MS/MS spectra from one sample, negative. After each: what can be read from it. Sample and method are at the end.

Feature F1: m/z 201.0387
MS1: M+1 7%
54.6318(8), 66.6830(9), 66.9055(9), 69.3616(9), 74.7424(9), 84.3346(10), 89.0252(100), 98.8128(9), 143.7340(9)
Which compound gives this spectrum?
Best ion formula, uncertain: C7H6N4NaO2-. Another ion of the same compound would help confirm this. (p = 0.75). Observed at 12.4 min. Energy setting: 53.

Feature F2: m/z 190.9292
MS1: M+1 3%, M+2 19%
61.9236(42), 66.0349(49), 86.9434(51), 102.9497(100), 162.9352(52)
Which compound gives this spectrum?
Likely inorganic or metal-containing ion. (p = 0.65). Observed at 12.4 min. Energy setting: 53.

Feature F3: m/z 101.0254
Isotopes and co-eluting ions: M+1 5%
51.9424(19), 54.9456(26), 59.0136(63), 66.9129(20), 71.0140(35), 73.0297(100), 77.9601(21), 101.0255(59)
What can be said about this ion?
Mass differences fit CO to 73.0297. No confident formula. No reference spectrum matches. Observed at 12.4 min. Energy setting: 53.

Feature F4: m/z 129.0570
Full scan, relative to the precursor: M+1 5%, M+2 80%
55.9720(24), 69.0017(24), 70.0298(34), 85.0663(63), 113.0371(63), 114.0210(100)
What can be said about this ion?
No confident formula. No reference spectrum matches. Observed at 12.4 min. Energy setting: 53.

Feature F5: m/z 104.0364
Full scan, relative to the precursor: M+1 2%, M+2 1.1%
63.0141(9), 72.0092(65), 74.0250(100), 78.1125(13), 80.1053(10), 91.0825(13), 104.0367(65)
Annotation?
No confident formula. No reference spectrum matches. Observed at 12.5 min. Energy setting: 53.

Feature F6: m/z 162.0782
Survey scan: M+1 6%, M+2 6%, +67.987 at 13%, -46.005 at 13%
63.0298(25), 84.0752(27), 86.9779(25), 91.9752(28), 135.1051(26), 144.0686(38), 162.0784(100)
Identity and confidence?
Best ion formula, uncertain: C7H8N5-. Observed at 12.5 min. Energy setting: 53.

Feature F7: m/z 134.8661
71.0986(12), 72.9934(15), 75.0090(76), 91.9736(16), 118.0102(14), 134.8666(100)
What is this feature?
No confident formula. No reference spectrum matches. The spectrum may be mixed. Observed at 12.5 min. Energy setting: 53.

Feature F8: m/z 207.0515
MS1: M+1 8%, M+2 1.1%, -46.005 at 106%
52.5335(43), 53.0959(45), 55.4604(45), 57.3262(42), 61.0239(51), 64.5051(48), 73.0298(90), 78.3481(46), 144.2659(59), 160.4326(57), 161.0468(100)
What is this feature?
Best ion formula, uncertain: C7H11O7-. This scan alone may not settle the call. Much of the strong signal is not assigned to this ion. Observed at 12.6 min. Energy setting: 53.

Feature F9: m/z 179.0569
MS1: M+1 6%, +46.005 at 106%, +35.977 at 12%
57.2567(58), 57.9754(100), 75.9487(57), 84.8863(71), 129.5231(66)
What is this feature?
Best ion formula, uncertain: C7H7N4O2-. Much of the strong signal is not assigned to this ion. Observed at 12.6 min. Energy setting: 53.

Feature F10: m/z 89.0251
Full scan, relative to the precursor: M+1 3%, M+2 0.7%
71.0140(3) C3H3O2-, 72.9932(1) C2HO3-, 87.0095(2), 89.0251(100) C3H5O3- precursor
What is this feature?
Likely formula C3H6O3 ([M-H]-, ion C3H5O3-). (p = 0.84). Observed at 12.6 min. Energy setting: 53.
Ranked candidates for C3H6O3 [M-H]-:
  Lactic acid, CC(O)C(=O)O 0.17
  1,1-dihydroxypropan-2-one, CC(=O)C(O)O 0.08
  Dihydroxyacetone, O=C(CO)CO 0.06
  prop-2-ene-1,1,2-triol, C=C(O)C(O)O 0.05
  3,3-dihydroxypropanal, O=CCC(O)O 0.04
  none of these 0.60

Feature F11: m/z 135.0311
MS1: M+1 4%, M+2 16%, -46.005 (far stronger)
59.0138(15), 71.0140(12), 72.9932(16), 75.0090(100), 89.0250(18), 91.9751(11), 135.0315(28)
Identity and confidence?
Mass differences fit CH2O2 to 89.0250. No confident formula. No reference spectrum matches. Observed at 12.6 min. Energy setting: 53.

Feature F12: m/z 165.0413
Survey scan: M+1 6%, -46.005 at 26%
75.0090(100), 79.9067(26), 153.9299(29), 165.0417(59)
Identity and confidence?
Best ion formula, uncertain: C6H5N4O2-. Much of the strong signal is not assigned to this ion. Observed at 12.6 min. Energy setting: 53.

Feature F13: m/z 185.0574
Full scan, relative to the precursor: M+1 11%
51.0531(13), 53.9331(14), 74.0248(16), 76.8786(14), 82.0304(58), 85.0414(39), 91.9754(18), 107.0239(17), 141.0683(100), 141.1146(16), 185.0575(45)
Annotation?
Mass differences fit CO2 to 141.0683. No confident formula. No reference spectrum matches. Observed at 12.6 min. Energy setting: 53.

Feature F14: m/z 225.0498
72.0093(53) C2H2NO2-, 150.0182(43) C5H5NNaO3-, 181.0608(61) C6H10N2NaO3-, 225.0495(100) C7H10N2NaO5- precursor
Annotation?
Best ion formula, uncertain: C7H10N2NaO5-. Another ion of the same compound would help confirm this. (p = 0.71) The spectrum may be mixed. Observed at 12.6 min. Energy setting: 53.

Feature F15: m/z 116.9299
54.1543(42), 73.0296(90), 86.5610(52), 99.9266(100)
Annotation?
Likely inorganic or metal-containing ion. This scan alone may not settle the call. (p = 0.78) The spectrum may be mixed. Observed at 12.6 min. Energy setting: 53.

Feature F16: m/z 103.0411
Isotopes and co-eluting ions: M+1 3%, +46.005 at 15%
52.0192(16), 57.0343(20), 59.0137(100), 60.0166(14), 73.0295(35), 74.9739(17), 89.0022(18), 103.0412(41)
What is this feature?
No confident formula. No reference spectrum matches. Observed at 12.7 min. Energy setting: 53.

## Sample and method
Source: Rattus norvegicus
Instrument: Thermo Q Exactive Orbitrap
Study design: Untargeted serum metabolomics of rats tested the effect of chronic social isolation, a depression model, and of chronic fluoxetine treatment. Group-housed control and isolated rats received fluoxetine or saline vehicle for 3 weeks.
Material: serum
Time: 3 weeks treatment
Health: control (group housed)
Treatment: vehicle (saline)
Sample: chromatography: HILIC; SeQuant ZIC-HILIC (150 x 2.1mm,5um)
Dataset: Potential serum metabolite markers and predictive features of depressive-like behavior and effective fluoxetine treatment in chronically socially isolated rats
